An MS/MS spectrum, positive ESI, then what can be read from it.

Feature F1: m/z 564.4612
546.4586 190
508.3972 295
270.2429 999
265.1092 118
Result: Formula candidates: C34H62NO5+ 0.78. Top candidate: [M+NH4]+ of C34H58O5. Under C34H62NO5+: main product ions: 508.3972 C30H54NO5+, 270.2429 C16H32NO2+. Eluted at 864 s.

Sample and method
Organism or sample type: Homo sapiens
Run details: extract: modified Folch chloroform/methanol; method: LC-MS positive mode, Orbitrap Velos, CSH column; material: plasma
Data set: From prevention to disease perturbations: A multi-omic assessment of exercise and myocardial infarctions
